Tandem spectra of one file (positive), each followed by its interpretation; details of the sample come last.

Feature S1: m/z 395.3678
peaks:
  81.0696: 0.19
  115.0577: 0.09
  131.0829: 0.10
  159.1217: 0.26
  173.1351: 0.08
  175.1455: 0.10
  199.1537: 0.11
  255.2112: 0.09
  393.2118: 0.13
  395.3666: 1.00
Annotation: Best ion formula, uncertain: C29H47+. Retention 8.9 min.

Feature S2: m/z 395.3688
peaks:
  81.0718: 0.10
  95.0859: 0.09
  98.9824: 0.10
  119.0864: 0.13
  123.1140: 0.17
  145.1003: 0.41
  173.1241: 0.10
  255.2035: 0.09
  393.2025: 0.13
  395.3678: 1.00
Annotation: Ion formula C29H47+; adduct and structure open. This scan alone may not settle the call. Retention 8.9 min.

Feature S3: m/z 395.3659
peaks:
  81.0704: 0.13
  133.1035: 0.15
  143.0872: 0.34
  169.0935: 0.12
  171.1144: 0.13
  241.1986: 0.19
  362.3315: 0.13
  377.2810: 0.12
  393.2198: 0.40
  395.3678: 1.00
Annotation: Ion formula C29H47+; adduct and structure open. This scan alone may not settle the call. Some main peaks are unassigned, so the spectrum may be mixed. Retention 8.9 min.

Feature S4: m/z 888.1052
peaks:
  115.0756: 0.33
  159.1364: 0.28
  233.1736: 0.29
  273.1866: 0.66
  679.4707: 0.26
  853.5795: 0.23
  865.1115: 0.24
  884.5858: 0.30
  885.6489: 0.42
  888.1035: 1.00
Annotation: Small ions: 115.0756 C6H11O2+. Retention 9.0 min.

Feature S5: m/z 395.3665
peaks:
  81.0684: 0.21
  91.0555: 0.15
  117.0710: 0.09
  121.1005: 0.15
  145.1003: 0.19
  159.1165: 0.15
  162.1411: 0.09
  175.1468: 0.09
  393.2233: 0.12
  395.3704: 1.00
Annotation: Small ions: 159.1165 C12H15+, 145.1003 C11H13+, 121.1005 C9H13+. Retention 9.1 min.

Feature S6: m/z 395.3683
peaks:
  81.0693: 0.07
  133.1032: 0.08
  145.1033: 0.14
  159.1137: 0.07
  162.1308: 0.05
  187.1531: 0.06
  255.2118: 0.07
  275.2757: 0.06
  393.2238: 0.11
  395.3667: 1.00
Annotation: Ion formula C29H47+; adduct and structure open. This scan alone may not settle the call. Retention 9.1 min.

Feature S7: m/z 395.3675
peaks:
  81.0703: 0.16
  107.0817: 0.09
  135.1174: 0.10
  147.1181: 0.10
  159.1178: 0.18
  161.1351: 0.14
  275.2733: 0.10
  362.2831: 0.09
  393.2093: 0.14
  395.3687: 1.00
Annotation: Ion formula C29H47+; adduct and structure open. This scan alone may not settle the call. Retention 9.1 min.

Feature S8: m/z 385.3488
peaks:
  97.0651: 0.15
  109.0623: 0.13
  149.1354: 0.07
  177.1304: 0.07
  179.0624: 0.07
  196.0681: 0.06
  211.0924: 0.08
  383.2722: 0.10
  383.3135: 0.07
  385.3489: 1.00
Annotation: Small ions: 97.0651 C6H9O+. Retention 9.2 min.

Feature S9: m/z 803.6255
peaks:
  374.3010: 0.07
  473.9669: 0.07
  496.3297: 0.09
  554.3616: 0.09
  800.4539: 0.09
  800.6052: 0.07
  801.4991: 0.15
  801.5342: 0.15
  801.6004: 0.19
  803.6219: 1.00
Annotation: Unassigned. Retention 9.2 min.

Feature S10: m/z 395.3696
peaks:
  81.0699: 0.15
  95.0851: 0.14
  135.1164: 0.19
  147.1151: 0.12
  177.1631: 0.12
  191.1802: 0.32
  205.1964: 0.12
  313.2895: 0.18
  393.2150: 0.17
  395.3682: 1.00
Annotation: Small ions: 135.1164 C10H15+, 95.0851 C7H11+, 81.0699 C6H9+. Retention 9.3 min.

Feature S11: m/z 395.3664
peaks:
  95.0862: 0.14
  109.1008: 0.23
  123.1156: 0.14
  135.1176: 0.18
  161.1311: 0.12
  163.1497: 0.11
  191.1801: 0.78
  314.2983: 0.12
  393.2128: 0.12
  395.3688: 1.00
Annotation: Ion formula C29H47+; adduct and structure open. This scan alone may not settle the call. (p = 0.90). Retention 9.3 min.
Peak formulas, by exact mass: 395.3688 C29H47+ precursor | 191.1801 C14H23+ | 135.1176 C10H15+ | 123.1156 C9H15+ | 109.1008 C8H13+ | 95.0862 C7H11+

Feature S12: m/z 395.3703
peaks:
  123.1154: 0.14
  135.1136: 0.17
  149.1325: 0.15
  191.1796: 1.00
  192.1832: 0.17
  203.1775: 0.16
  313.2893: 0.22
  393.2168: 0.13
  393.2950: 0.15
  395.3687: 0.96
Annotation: Small ions: 149.1325 C11H17+. Retention 9.3 min.

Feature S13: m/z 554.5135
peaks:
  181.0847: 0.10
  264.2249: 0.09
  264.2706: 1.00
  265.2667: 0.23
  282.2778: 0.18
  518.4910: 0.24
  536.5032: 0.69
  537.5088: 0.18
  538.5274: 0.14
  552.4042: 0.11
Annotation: Ion formula C34H68NO4+; adduct and structure open. Retention 9.3 min.

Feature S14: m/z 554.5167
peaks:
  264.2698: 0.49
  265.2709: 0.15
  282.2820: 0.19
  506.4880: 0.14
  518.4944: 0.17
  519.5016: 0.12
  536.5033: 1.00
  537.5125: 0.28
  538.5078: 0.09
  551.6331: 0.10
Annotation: A weak lead: Cer 34:1;O3, C34H67NO4, [M+H]+. This scan alone may not settle the call. (p = 0.69). Retention 9.3 min.
Peak formulas, by exact mass: 536.5033 C34H66NO3+ | 518.4944 C34H64NO2+

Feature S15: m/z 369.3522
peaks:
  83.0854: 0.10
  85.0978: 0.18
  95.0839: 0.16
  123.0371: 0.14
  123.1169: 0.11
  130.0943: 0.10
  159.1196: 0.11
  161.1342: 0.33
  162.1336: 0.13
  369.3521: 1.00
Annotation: Ion formula C27H45+; adduct and structure open. This scan alone may not settle the call. Retention 9.4 min.
